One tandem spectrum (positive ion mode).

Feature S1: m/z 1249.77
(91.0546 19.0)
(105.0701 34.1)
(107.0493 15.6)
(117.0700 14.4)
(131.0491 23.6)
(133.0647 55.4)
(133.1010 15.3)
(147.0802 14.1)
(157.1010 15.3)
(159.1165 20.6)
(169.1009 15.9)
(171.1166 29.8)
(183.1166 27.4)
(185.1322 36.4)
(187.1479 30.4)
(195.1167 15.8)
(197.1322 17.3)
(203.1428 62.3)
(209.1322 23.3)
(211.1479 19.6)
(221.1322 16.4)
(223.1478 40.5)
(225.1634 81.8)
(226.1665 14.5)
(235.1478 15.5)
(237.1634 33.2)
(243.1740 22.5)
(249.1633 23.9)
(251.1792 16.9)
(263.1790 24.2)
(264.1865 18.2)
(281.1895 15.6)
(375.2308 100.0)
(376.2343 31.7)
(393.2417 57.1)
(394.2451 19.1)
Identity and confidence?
Small ions: 171.1166 C13H15+, 169.1009 C13H13+, 159.1165 C12H15+, 157.1010 C12H13+, 133.1010 C10H13+, 117.0700 C9H9+, 107.0493 C7H7O+, 105.0701 C8H9+, 91.0546 C7H7+. Possible markers: 91.0546 (benzyl or tropylium). No formula scored well. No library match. It comes off at 51.0 min.

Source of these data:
Species: Aspergillus wentii
Mass spectrometer: Q Exactive
Title: FAC-MS A terreus
